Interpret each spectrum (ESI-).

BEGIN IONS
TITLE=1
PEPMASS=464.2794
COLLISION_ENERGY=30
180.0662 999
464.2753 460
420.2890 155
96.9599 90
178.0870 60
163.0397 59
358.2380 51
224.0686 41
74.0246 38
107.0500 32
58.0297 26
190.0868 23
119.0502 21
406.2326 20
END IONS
Ranked ion formulas (unconfirmed): C29H38NO4- (score 0.84, explains 77%). Assuming C29H38NO4-: peaks explained: 420.2890 C28H38NO2-, 358.2380 C22H32NO3-, 180.0662 C9H10NO3-, 178.0870 C10H12NO2-, 163.0397 C9H7O3-. Losses from the precursor: CO2 to 420.2890. Elutes at 350 s.

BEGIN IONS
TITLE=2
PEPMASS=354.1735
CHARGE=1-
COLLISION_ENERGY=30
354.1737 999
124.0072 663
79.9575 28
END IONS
Ranked ion formulas (unconfirmed): C18H28NO4S- (score 0.68, explains 62%). Top candidate: [M-H]- of C18H29NO4S. Elutes at 336 s.

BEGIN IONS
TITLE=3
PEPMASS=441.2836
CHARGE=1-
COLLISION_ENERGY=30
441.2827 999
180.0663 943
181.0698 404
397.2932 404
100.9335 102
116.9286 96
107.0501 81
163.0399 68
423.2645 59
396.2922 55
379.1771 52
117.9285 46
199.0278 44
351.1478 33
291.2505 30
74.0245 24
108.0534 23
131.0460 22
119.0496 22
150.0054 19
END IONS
Composition C24H41O7-; not identified further. A better scan would help confirm this. Some main peaks are unassigned, so the spectrum may be mixed. Elutes at 350 s.

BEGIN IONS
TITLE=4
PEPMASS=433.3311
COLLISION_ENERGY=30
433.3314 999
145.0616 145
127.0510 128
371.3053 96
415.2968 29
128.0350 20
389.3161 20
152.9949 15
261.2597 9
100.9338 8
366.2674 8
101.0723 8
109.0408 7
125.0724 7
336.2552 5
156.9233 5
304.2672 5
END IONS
Tentative composition C27H45O4-. This ion alone may not settle the call. The spectrum may be mixed. Elutes at 356 s.

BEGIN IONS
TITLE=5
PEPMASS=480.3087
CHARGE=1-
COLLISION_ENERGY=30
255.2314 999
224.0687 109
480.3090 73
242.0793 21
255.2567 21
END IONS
Composition C23H47NO7P-; not identified further. Elutes at 341 s.

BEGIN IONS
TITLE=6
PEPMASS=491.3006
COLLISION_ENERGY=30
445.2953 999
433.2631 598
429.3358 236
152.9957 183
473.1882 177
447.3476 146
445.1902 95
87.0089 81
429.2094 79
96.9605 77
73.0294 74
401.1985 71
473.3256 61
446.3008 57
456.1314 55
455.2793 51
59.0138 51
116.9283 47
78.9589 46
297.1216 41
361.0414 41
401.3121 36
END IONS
Composition C28H43O7-; not identified further. This ion alone may not settle the call. Elutes at 322 s.

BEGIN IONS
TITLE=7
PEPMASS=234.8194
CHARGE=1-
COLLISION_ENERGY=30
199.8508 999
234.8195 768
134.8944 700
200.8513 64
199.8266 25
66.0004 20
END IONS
Reads as inorganic or metal-containing ion. Estimated probability 0.80. Elutes at 358 s.

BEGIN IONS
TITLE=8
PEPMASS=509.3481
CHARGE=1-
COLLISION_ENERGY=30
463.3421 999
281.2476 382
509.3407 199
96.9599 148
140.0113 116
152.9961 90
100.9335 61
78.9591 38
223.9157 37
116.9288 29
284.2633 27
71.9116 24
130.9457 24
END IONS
Ranked ion formulas (unconfirmed): C29H49O7- (score 0.83, explains 50%). Assuming C29H49O7-: fragment formulas: 463.3421 C28H47O5-, 281.2476 C18H33O2-. Losses from the precursor: CH2O2 to 463.3421. Elutes at 351 s.

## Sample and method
Species: Mus musculus
Acquired on: Thermo Orbitrap Exploris 120
Sample metadata: time: 8 weeks; strain: C57BL/6J; dose: 0 mg/kg; material: ileal contents; extract: 80% methanol-water; treatment: saline control (gavage)
Data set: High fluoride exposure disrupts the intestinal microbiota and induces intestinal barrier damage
